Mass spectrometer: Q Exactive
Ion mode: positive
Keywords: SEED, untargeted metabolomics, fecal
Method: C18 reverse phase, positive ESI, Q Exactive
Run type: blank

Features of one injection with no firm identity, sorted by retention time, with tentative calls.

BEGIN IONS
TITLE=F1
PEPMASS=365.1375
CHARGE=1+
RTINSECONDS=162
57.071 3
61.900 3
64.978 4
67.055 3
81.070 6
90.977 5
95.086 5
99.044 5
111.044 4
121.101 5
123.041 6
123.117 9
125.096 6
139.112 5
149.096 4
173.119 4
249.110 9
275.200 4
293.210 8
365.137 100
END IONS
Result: Best ion formula, uncertain: C20H22NaO5+. This scan alone may not settle the call. (p = 0.72).
Peaks: 57.071 C4H9+; 67.055 C5H7+; 81.070 C6H9+; 95.086 C7H11+; 99.044 C5H7O2+; 111.044 C6H7O2+; 121.101 C9H13+; 123.041 C5H8NaO2+; 123.117 C9H15+; 125.096 C8H13O+; 139.112 C9H15O+; 149.096 C10H13O+; 249.110 C12H18NaO4+ loss of C8H4O; 365.137 C20H22NaO5+ precursor

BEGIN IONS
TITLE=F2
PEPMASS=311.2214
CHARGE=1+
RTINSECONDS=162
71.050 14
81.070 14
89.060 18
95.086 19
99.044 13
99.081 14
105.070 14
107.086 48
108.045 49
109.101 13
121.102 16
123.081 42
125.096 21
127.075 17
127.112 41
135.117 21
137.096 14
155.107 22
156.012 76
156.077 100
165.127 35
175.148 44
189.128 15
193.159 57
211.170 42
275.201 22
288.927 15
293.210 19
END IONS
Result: Best ion formula, uncertain: C18H31O4+. (p = 0.82).
Peaks: 71.050 C4H7O+; 81.070 C6H9+; 95.086 C7H11+; 99.044 C5H7O2+; 99.081 C6H11O+; 105.070 C8H9+; 107.086 C8H11+; 109.101 C8H13+; 121.102 C9H13+ loss of C9H18O4; 123.081 C8H11O+ loss of C10H20O3; 125.096 C8H13O+ loss of C10H18O3; 127.075 C7H11O2+ loss of C11H20O2; 127.112 C8H15O+ loss of C10H16O3; 135.117 C10H15+ loss of C8H16O4; 137.096 C9H13O+ loss of C9H18O3; 155.107 C9H15O2+ loss of C9H16O2; 165.127 C11H17O+ loss of C7H14O3; 175.148 C13H19+ loss of C5H12O4; 193.159 C13H21O+ loss of C5H10O3; 211.170 C13H23O2+ loss of C5H8O2; 275.201 C18H27O2+ loss of 2 H2O; 293.210 C18H29O3+ loss of H2O

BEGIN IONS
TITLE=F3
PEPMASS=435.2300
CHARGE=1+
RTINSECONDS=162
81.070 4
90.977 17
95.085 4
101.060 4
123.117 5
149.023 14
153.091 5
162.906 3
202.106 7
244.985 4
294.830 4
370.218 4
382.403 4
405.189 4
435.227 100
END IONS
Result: Best ion formula, uncertain: C26H36KO3+. This ion alone may not settle the call.

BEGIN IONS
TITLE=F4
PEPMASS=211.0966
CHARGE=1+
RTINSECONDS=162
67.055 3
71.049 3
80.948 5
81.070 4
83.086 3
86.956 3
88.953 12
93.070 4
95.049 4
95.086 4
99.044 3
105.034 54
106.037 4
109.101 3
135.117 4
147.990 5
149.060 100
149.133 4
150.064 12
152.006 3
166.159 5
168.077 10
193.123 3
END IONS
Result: [M+H]+ of C11H14O4; best candidate, uncertain: 2-(2-Hydroxyethoxy)ethyl benzoate, O=C(OCCOCCO)c1ccccc1. Likely class: Benzene and substituted derivatives. (p = 0.56).
Peaks: 81.070 C6H9+ loss of C5H6O4; 95.049 C6H7O+ loss of C5H8O3; 105.034 C7H5O+ loss of C4H10O3; 149.060 C9H9O2+ loss of C2H6O2
Structure candidates for C11H14O4 [M+H]+, most likely first: 2-(2-Hydroxyethoxy)ethyl benzoate, O=C(OCCOCCO)c1ccccc1 (0.56); not listed (0.44)

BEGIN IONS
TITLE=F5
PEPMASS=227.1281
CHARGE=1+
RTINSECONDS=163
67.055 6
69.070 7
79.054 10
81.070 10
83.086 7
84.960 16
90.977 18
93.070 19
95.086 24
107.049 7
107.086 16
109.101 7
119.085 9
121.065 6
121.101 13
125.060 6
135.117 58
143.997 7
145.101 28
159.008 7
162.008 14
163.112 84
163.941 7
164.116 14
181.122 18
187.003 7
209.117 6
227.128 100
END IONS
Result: Likely formula C12H18O4 ([M+H]+, ion C12H19O4+). (p = 0.89).
Peaks: 67.055 C5H7+ loss of C7H12O4; 69.070 C5H9+ loss of C7H10O4; 79.054 C6H7+ loss of C6H12O4; 81.070 C6H9+ loss of C6H10O4; 83.086 C6H11+ loss of C6H8O4; 93.070 C7H9+ loss of C5H10O4; 95.086 C7H11+ loss of C5H8O4; 107.049 C7H7O+ loss of C5H12O3; 107.086 C8H11+ loss of C4H8O4; 109.101 C8H13+ loss of C4H6O4; 119.085 C9H11+ loss of C3H8O4; 121.065 C8H9O+ loss of C4H10O3; 121.101 C9H13+ loss of C3H6O4; 125.060 C7H9O2+ loss of C5H10O2; 135.117 C10H15+ loss of C2H4O4; 145.101 C11H13+ loss of CH6O4; 163.112 C11H15O+ loss of CH2O2 + H2O; 181.122 C11H17O2+ loss of CH2O2; 209.117 C12H17O3+ loss of H2O; 227.128 C12H19O4+ precursor

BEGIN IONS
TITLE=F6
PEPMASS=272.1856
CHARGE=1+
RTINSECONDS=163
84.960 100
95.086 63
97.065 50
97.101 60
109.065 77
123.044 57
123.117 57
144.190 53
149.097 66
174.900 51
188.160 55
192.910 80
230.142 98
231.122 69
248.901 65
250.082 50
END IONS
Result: Best ion formula, uncertain: C14H26NO4+.

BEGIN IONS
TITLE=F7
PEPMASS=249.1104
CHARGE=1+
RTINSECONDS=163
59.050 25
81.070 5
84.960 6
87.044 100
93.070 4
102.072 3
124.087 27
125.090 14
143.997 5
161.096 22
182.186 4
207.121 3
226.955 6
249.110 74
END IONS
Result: Best ion formula, uncertain: C12H18NaO4+. This scan alone may not settle the call. (p = 0.81).
Peaks: 59.050 C3H7O+ loss of C9H11NaO3; 81.070 C6H9+ loss of C6H9NaO4; 87.044 C4H7O2+ loss of C8H11NaO2; 161.096 C11H13O+ loss of CH5NaO3; 249.110 C12H18NaO4+ precursor

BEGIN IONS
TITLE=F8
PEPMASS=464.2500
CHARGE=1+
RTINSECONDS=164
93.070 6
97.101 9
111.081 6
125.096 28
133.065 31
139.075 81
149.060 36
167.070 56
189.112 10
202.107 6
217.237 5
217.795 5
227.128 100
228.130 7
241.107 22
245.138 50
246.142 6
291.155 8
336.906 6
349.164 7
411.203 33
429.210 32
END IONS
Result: Best ion formula, uncertain: C21H38NO10+.
Peaks: 93.070 C7H9+; 97.101 C7H13+; 111.081 C7H11O+; 125.096 C8H13O+; 133.065 C9H9O+; 139.075 C8H11O2+; 149.060 C9H9O2+; 167.070 C9H11O3+; 189.112 C9H17O4+; 202.107 C9H16NO4+; 227.128 C12H19O4+; 241.107 C12H17O5+; 245.138 C12H21O5+; 349.164 C19H25O6+ loss of C2H13NO4; 411.203 C21H31O8+ loss of 2 H2O + NH3; 429.210 C21H33O9+ loss of H2O + NH3

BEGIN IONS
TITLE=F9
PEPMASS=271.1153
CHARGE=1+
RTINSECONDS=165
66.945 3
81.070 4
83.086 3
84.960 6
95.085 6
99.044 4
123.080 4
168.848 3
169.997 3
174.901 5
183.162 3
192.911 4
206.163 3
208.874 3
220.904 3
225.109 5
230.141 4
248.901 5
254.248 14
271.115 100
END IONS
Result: Ion formula C11H20NaO6+; adduct and structure open. This ion alone may not settle the call.

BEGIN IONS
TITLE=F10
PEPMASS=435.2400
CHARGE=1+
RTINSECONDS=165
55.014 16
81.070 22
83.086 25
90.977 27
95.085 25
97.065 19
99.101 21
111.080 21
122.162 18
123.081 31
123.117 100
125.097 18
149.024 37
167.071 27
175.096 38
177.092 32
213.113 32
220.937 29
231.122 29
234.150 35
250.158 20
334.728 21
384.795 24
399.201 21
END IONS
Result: Low-mass fragments fit 125.097 C8H13O+, 123.117 C9H15+, 123.081 C8H11O+, 97.065 C6H9O+, 95.085 C7H11+, 83.086 C6H11+, 81.070 C6H9+. No formula scored well. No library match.

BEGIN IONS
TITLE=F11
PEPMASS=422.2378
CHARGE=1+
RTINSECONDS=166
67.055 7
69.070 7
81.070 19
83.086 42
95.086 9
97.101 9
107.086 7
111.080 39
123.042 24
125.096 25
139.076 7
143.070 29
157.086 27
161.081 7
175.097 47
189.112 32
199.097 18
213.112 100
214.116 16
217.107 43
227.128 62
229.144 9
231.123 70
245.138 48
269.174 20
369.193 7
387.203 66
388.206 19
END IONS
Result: Best ion formula, uncertain: C19H36NO9+.
Peaks: 67.055 C5H7+; 69.070 C5H9+; 81.070 C6H9+; 83.086 C6H11+; 95.086 C7H11+; 97.101 C7H13+; 107.086 C8H11+; 111.080 C7H11O+; 125.096 C8H13O+; 139.076 C8H11O2+; 143.070 C7H11O3+; 157.086 C8H13O3+; 161.081 C7H13O4+; 175.097 C8H15O4+; 189.112 C9H17O4+; 199.097 C10H15O4+; 213.112 C11H17O4+; 217.107 C10H17O5+; 227.128 C12H19O4+ loss of C7H17NO5; 229.144 C12H21O4+ loss of C7H15NO5; 231.123 C11H19O5+ loss of C8H17NO4; 245.138 C12H21O5+ loss of C7H15NO4; 269.174 C15H25O4+ loss of C4H11NO5; 369.193 C19H29O7+ loss of 2 H2O + NH3; 387.203 C19H31O8+ loss of H2O + NH3

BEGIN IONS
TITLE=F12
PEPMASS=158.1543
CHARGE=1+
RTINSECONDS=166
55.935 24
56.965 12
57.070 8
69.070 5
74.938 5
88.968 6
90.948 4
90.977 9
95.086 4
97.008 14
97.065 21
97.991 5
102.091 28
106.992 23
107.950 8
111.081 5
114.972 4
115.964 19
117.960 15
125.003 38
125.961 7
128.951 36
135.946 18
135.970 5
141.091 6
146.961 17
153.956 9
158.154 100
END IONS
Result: Best ion formula, uncertain: C9H20NO+. Much of the strong signal is not assigned to this ion.

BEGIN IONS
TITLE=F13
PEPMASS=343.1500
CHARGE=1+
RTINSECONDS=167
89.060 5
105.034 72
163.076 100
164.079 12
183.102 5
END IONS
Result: Best ion formula, uncertain: C18H24NaO5+. This ion alone may not settle the call. (p = 0.55).
Peaks: 105.034 C7H5O+; 163.076 C10H11O2+ loss of C8H13NaO3; 183.102 C10H15O3+ loss of C8H9NaO2

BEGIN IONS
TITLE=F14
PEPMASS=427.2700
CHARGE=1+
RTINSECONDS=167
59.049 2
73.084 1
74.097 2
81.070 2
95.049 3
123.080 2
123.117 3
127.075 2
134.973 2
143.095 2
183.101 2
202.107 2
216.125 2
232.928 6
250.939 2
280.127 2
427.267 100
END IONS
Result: Low-mass fragments fit 123.117 C9H15+, 81.070 C6H9+, 74.097 C4H12N+, 59.049 C3H7O+. No formula scored well. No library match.

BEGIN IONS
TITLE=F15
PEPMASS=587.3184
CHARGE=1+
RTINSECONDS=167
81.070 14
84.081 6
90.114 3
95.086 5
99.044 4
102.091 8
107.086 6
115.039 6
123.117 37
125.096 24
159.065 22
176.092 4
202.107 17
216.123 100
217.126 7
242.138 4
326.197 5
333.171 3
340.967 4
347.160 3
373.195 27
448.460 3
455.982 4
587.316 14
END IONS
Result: Low-mass fragments fit 123.117 C9H15+, 115.039 C5H7O3+, 107.086 C8H11+, 84.081 C5H10N+, 81.070 C6H9+. No formula scored well. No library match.

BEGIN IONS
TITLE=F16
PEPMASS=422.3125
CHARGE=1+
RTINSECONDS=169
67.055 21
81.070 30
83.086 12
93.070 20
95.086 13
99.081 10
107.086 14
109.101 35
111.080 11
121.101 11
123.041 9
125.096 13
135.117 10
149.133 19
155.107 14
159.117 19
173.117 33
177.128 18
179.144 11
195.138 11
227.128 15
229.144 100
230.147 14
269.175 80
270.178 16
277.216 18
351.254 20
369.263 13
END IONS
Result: Likely the lipid MG 18:1;O3 (C21H40O7, [M+NH4]+). (p = 0.73).
Peaks: 67.055 C5H7+; 81.070 C6H9+; 83.086 C6H11+; 93.070 C7H9+; 95.086 C7H11+; 99.081 C6H11O+; 107.086 C8H11+; 109.101 C8H13+; 111.080 C7H11O+; 121.101 C9H13+; 125.096 C8H13O+; 135.117 C10H15+; 149.133 C11H17+; 155.107 C9H15O2+; 159.117 C12H15+; 173.117 C9H17O3+; 177.128 C12H17O+; 179.144 C12H19O+; 195.138 C12H19O2+; 227.128 C12H19O4+ loss of C9H25NO3; 229.144 C12H21O4+ loss of C9H23NO3; 277.216 C18H29O2+ loss of C3H15NO5; 351.254 C21H35O4+ loss of H9NO3; 369.263 C21H37O5+ loss of 2 H2O + NH3

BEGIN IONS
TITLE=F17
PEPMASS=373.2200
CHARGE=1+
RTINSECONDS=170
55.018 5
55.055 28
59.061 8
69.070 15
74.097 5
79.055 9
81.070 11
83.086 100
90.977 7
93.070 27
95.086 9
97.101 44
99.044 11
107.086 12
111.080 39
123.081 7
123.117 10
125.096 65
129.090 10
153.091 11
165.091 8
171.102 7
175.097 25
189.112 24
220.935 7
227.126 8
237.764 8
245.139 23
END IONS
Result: Best ion formula, uncertain: C19H33O7+. (p = 0.88).
Peaks: 55.018 C3H3O+; 55.055 C4H7+; 69.070 C5H9+; 79.055 C6H7+; 81.070 C6H9+; 83.086 C6H11+; 93.070 C7H9+; 95.086 C7H11+; 97.101 C7H13+; 99.044 C5H7O2+; 107.086 C8H11+; 111.080 C7H11O+; 123.081 C8H11O+; 123.117 C9H15+; 125.096 C8H13O+; 129.090 C7H13O2+; 153.091 C9H13O2+; 165.091 C10H13O2+; 171.102 C9H15O3+; 175.097 C8H15O4+ loss of C11H18O3; 189.112 C9H17O4+ loss of C10H16O3; 245.139 C12H21O5+ loss of C7H12O2

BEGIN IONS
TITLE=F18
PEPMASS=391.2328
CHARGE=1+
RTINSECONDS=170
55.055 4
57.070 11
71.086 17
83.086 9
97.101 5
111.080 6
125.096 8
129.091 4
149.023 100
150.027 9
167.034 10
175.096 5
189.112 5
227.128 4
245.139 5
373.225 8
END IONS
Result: Best ion formula, uncertain: C19H35O8+.
Peaks: 57.070 C4H9+; 71.086 C5H11+; 83.086 C6H11+; 97.101 C7H13+; 111.080 C7H11O+; 125.096 C8H13O+; 149.023 C8H5O3+; 167.034 C8H7O4+; 175.096 C8H15O4+; 189.112 C9H17O4+; 227.128 C12H19O4+ loss of C7H16O4; 245.139 C12H21O5+ loss of C7H14O3; 373.225 C19H33O7+ loss of H2O

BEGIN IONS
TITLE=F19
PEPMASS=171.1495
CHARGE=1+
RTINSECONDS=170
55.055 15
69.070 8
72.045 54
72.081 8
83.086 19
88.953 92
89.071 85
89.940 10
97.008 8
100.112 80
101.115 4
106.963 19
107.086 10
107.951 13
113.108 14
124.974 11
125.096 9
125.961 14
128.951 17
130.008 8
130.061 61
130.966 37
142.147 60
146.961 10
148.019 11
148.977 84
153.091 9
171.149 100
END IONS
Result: Likely formula C9H18N2O ([M+H]+, ion C9H19N2O+).
